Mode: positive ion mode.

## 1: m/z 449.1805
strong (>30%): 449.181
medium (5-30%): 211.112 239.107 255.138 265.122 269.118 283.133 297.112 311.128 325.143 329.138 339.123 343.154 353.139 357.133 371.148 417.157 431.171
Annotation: Likely metal adduct ion. RT = 397 s

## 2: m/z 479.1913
strong (>30%): 447.322 479.193 [C24H31O10+ (precursor)]
medium (5-30%): 83.050 [C5H7O+] 95.050 [C6H7O+] 105.070 [C8H9+] 107.086 [C8H11+] 281.116 295.097 295.133 [C19H19O3+] 309.112 313.142 341.138 369.133 387.146 [C21H23O7+ (C3H8O3 lost)] 401.164 429.308 447.171 461.183 [C24H29O9+ (H2O lost)]
Annotation: Tentative composition C24H31O10+. RT = 398 s

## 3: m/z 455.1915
strong (>30%): 83.050 [C5H7O+] 109.065 [C7H9O+] 173.096 [C12H13O+] 215.107 [C14H15O2+] 229.086 [C14H13O3+] 239.108 [C16H15O2+] 257.118 [C16H17O3+] 271.096 273.112 [C16H17O4+] 285.112 289.108 [C16H17O5+] 317.139 [C18H21O5+] 327.122 345.133 [C19H21O6+] 359.150 [C20H23O6+ (C2H8O4 lost)] 363.149 377.164 423.126
Annotation: The ion is C22H31O10+. Another ion of the same compound would help confirm this. RT = 399 s

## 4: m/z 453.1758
strong (>30%): 453.176 [C22H29O10+ (precursor)]
medium (5-30%): 227.107 [C15H15O2+] 255.102 [C16H15O3+] 269.118 [C17H17O3+] 273.114 [C16H17O4+] 283.098 287.129 [C17H19O4+] 297.114 315.124 [C18H19O5+] 329.140 343.120 347.151 357.135 361.132 375.145 [C20H23O7+ (C2H6O3 lost)] 393.156 [C20H25O8+ (C2H4O2 lost)] 421.151 [C21H25O9+ (CH4O lost)] 435.160
Annotation: C22H29O10+; most likely C22H28O10 as [M+H]+. No structure assigned. RT = 400 s

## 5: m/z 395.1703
strong (>30%): 215.107 [C14H15O2+] 257.117 [C16H17O3+] 285.112 [C17H17O4+] 303.126 317.138 363.151 395.170 [C20H27O8+ (precursor)]
medium (5-30%): 199.111 [C14H15O+] 229.085 229.121 243.102 [C15H15O3+] 271.131 289.111 289.140 299.127 335.150 [C18H23O6+ (C2H4O2 lost)] 345.132 377.161 [C20H25O7+ (H2O lost)]
Annotation: C20H27O8+; most likely C20H26O8 as [M+H]+. No structure assigned. RT = 402 s

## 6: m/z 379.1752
strong (>30%): 199.112 [C14H15O+] 213.091 [C14H13O2+] 227.106 [C15H15O2+] 231.101 241.086 241.123 [C16H17O2+] 245.118 [C15H17O3+] 259.096 259.132 273.112 [C16H17O4+] 273.147 287.128 [C17H19O4+ (C3H8O3 lost)] 301.107 [C17H17O5+ (C3H10O2 lost)] 301.143 319.118 [C17H19O6+ (C3H8O lost)] 347.112 347.146 379.175 [C20H27O7+ (precursor)]
Annotation: C20H27O7+; most likely C20H26O7 as [M+H]+. No structure assigned. RT = 403 s

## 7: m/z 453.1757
strong (>30%): 453.176 [C22H29O10+ (precursor)]
medium (5-30%): 135.081 [C9H11O+] 215.107 [C14H15O2+] 241.123 [C16H17O2+] 269.118 [C17H17O3+] 283.098 297.113 301.108 [C17H17O5+] 315.124 [C18H19O5+] 325.108 [C19H17O5+] 329.140 [C19H21O5+] 343.118 [C19H19O6+] 343.156 361.127 375.143 403.134 421.146 435.160
Annotation: C22H29O10+; most likely C22H28O10 as [M+H]+. No structure assigned. RT = 408 s

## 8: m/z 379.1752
strong (>30%): 227.107 [C15H15O2+] 301.143 [C18H21O4+ (C2H6O3 lost)] 379.174 [C20H27O7+ (precursor)]
medium (5-30%): 213.092 [C14H13O2+] 241.122 245.116 255.101 255.138 [C17H19O2+] 259.095 259.133 [C16H19O3+] 273.112 [C16H17O4+] 273.147 287.127 301.106 319.118 [C17H19O6+ (C3H8O lost)] 319.151 347.112 361.165 [C20H25O6+ (H2O lost)]
Annotation: C20H27O7+; most likely C20H26O7 as [M+H]+. No structure assigned. RT = 409 s.
Chance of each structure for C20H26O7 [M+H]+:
- COC(=O)CC1OC(=O)C=C2C3(C)CCCC(C)(C(C)=O)C3C(O)C3OC213, p=21%
- COC1C2OC(=O)C(C2C(C)C)C2C3OC3C3(CC(C(C)=O)C(=O)O3)C12C (in silico), p=13%
- none of these, p=66%

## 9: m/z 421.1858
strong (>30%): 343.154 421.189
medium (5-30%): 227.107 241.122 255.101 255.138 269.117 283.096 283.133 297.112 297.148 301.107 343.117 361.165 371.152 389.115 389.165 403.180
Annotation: C22H29O8+; most likely C22H28O8 as [M+H]+. No structure assigned. RT = 411 s

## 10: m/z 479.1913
strong (>30%): 479.192 [C24H31O10+ (precursor)]
medium (5-30%): 109.065 [C7H9O+] 123.081 [C8H11O+] 173.096 [C12H13O+] 239.107 [C16H15O2+] 253.122 [C17H17O2+] 269.117 [C17H17O3+] 281.117 [C18H17O3+] 295.133 [C19H19O3+] 309.113 313.144 [C19H21O4+] 327.123 341.139 [C20H21O5+] 369.134 [C21H21O6+] 387.146 [C21H23O7+ (C3H8O3 lost)] 401.159 429.153 447.169
Annotation: C24H31O10+; most likely C24H30O10 as [M+H]+. No structure assigned. RT = 411 s

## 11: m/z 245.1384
strong (>30%): 135.081 [C9H11O+] 153.091 [C9H13O2+ (C3H8O3 lost)] 181.086 [C10H13O3+ (C2H8O2 lost)]
medium (5-30%): 93.070 [C7H9+] 121.101 [C9H13+] 139.076 [C8H11O2+] 143.086 [C11H11+] 157.101 163.076 [C10H11O2+ (C2H10O3 lost)] 171.080 171.117 185.060 185.096 185.132 199.095 199.111 213.111 217.122
Annotation: C12H21O5+; most likely C12H20O5 as [M+H]+. No structure assigned. This scan alone may not settle the call. RT = 411 s

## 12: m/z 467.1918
strong (>30%): 467.194 [C23H31O10+ (precursor)]
medium (5-30%): 213.091 [C14H13O2+] 215.107 [C14H15O2+] 227.107 [C15H15O2+] 269.082 269.115 283.133 [C18H19O3+] 297.112 311.127 315.122 329.138 [C19H21O5+] 343.155 [C20H23O5+] 357.134 [C20H21O6+] 375.144 [C20H23O7+ (C3H8O3 lost)] 389.122 417.155 [C22H25O8+ (CH6O2 lost)] 435.170 449.180
Annotation: The ion is C23H31O10+. This scan alone may not settle the call. RT = 412 s

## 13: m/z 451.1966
strong (>30%): 211.112 [C15H15O+] 215.107 [C14H15O2+] 225.091 [C15H13O2+] 227.107 [C15H15O2+] 267.103 285.111 295.132 313.107 313.144 [C19H21O4+] 341.139 [C20H21O5+] 345.133 359.111 359.150 [C20H23O6+ (C3H8O3 lost)] 373.167 391.138 401.164 419.133 419.176
Annotation: Tentative composition C23H31O9+. RT = 413 s

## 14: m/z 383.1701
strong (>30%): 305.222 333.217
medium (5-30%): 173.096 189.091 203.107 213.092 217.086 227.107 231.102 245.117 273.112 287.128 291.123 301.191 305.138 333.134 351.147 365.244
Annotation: C19H27O8+; most likely C19H26O8 as [M+H]+. No structure assigned. RT = 418 s

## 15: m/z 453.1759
strong (>30%): 453.175 [C22H29O10+ (precursor)]
medium (5-30%): 93.070 [C7H9+] 227.107 [C15H15O2+] 241.124 [C16H17O2+] 255.102 [C16H15O3+] 269.118 [C17H17O3+] 273.113 [C16H17O4+] 283.097 287.129 [C17H19O4+] 297.113 301.109 [C17H17O5+] 315.124 [C18H19O5+] 329.138 [C19H21O5+] 343.119 [C19H19O6+] 343.152 361.127 375.142 421.146
Annotation: C22H29O10+; most likely C22H28O10 as [M+H]+. No structure assigned. RT = 419 s

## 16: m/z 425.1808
strong (>30%): 59.050 [C3H7O+]
medium (5-30%): 57.034 [C3H5O+] 117.091 [C6H13O2+] 227.107 [C15H15O2+] 231.101 241.123 [C16H17O2+] 245.117 [C15H17O3+] 255.102 269.117 273.113 [C16H17O4+] 287.128 301.143 315.123 [C18H19O5+] 333.134 [C18H21O6+ (C3H8O3 lost)] 347.149 [C19H23O6+ (C2H6O3 lost)] 375.143 393.158 425.181 [C21H29O9+ (precursor)]
Annotation: C21H29O9+; most likely C21H28O9 as [M+H]+. No structure assigned. RT = 421 s

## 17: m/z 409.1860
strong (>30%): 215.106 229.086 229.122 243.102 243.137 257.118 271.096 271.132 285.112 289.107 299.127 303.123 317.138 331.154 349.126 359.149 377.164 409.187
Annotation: C21H29O8+; most likely C21H28O8 as [M+H]+. No structure assigned. RT = 422 s

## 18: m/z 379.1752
strong (>30%): 213.091 [C14H13O2+] 213.127 [C15H17O+] 227.106 [C15H15O2+] 231.101 241.123 [C16H17O2+] 259.096 259.133 [C16H19O3+] 269.117 [C17H17O3+] 273.149 [C17H21O3+] 287.089 287.128 [C17H19O4+ (C3H8O3 lost)] 301.143 [C18H21O4+ (C2H6O3 lost)] 319.118 [C17H19O6+ (C3H8O lost)] 319.155 [C18H23O5+ (C2H4O2 lost)] 329.138 347.110 361.165 [C20H25O6+ (H2O lost)] 379.175 [C20H27O7+ (precursor)]
Annotation: C20H27O7+; most likely C20H26O7 as [M+H]+. No structure assigned. RT = 423 s

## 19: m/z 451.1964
strong (>30%): 239.108 [C16H15O2+] 253.123 [C17H17O2+] 267.103 269.117 281.117 285.112 [C17H17O4+] 295.133 299.128 313.144 [C19H21O4+] 327.122 341.102 341.139 [C20H21O5+] 355.154 [C21H23O5+ (C2H8O4 lost)] 359.152 373.123 373.166 [C21H25O6+ (C2H6O3 lost)] 401.163 419.180
Annotation: Tentative composition C23H31O9+. RT = 423 s

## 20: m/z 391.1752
strong (>30%): 391.174 [C21H27O7+ (precursor)]
medium (5-30%): 211.112 [C15H15O+] 225.128 [C16H17O+] 239.107 [C16H15O2+] 253.123 [C17H17O2+] 257.116 267.138 [C18H19O2+] 271.098 [C16H15O4+] 271.133 [C17H19O3+] 285.112 [C17H17O4+] 285.148 299.128 [C18H19O4+ (C3H8O3 lost)] 313.143 331.117 331.155 [C19H23O5+ (C2H4O2 lost)] 341.139 [C20H21O5+ (CH6O2 lost)] 359.150 [C20H23O6+ (CH4O lost)] 373.165 [C21H25O6+ (H2O lost)]
Annotation: C21H27O7+; most likely C21H26O7 as [M+H]+. No structure assigned. RT = 425 s

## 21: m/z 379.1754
strong (>30%): 227.107 [C15H15O2+] 241.122 [C16H17O2+] 259.133 [C16H19O3+] 287.128 [C17H19O4+ (C3H8O3 lost)] 301.143 319.155 [C18H23O5+ (C2H4O2 lost)] 379.175 [C20H27O7+ (precursor)]
medium (5-30%): 213.091 [C14H13O2+] 231.101 245.117 [C15H17O3+] 255.138 [C17H19O2+] 259.096 [C15H15O4+] 269.117 273.112 [C16H17O4+] 273.147 329.138 [C19H21O5+ (CH6O2 lost)] 347.150 [C19H23O6+ (CH4O lost)] 361.164
Annotation: C20H27O7+; most likely C20H26O7 as [M+H]+. No structure assigned. RT = 429 s.
Chance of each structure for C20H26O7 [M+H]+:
- COC(=O)CC1OC(=O)C=C2C3(C)CCCC(C)(C(C)=O)C3C(O)C3OC213, p=20%
- COC1C2OC(=O)C(C2C(C)C)C2C3OC3C3(CC(C(C)=O)C(=O)O3)C12C (in silico), p=6%
- none of these, p=74%

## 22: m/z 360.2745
strong (>30%): 60.045 [C2H6NO+]
medium (5-30%): 99.081 [C6H11O+] 142.123 [C8H16NO+] 160.133 [C8H18NO2+] 173.117 [C9H17O3+] 187.133 [C10H19O3+] 196.133 [C11H18NO2+] 225.149 228.160 [C12H22NO3+] 246.170 [C12H24NO4+] 360.276 [C19H38NO5+ (precursor)]
weak (<5%): 71.086 109.102 [C8H13+] 139.112 155.107 [C9H15O2+] 193.123 203.128 342.265
Annotation: C19H38NO5+; most likely C19H37NO5 as [M+H]+. No structure assigned. RT = 430 s

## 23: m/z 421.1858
strong (>30%): 421.188 [C22H29O8+ (precursor)]
medium (5-30%): 241.122 [C16H17O2+] 255.102 [C16H15O3+] 255.137 269.117 283.096 283.133 [C18H19O3+] 301.143 [C18H21O4+] 311.128 315.123 [C18H19O5+] 325.142 329.138 [C19H21O5+ (C3H8O3 lost)] 343.153 361.126 361.167 [C20H25O6+ (C2H4O2 lost)] 371.150 [C21H23O6+ (CH6O2 lost)] 389.166 403.176 [C22H27O7+ (H2O lost)]
Annotation: C22H29O8+; most likely C22H28O8 as [M+H]+. No structure assigned. RT = 432 s

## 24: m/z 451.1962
strong (>30%): 253.123 [C17H17O2+] 257.118 [C16H17O3+] 281.117 285.113 [C17H17O4+] 295.132 299.128 [C18H19O4+] 313.107 313.143 [C19H21O4+] 327.128 327.155 341.138 [C20H21O5+] 355.154 [C21H23O5+ (C2H8O4 lost)] 359.151 [C20H23O6+ (C3H8O3 lost)] 373.168 391.134 401.161 [C22H25O7+ (CH6O2 lost)] 419.129 419.178
Annotation: The ion is C23H31O9+. RT = 436 s

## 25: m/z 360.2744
strong (>30%): 60.045 [C2H6NO+]
medium (5-30%): 109.101 [C8H13+] 142.123 [C8H16NO+] 155.107 [C9H15O2+] 160.133 [C8H18NO2+] 173.117 [C9H17O3+] 187.133 [C10H19O3+] 246.170 [C12H24NO4+] 360.275 [C19H38NO5+ (precursor)]
weak (<5%): 71.086 99.081 [C6H11O+] 139.111 196.134 225.149 228.161 342.265
Annotation: C19H38NO5+; most likely C19H37NO5 as [M+H]+. No structure assigned. RT = 437 s

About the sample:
Source given for the study: environmental samples
Preparation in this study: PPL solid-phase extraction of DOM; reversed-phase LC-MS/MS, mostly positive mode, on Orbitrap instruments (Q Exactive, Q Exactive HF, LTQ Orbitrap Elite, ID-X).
Extract: PPL solid-phase extraction
Method: laboratory 7
Material: algae extract 45% in marine DOM
Title: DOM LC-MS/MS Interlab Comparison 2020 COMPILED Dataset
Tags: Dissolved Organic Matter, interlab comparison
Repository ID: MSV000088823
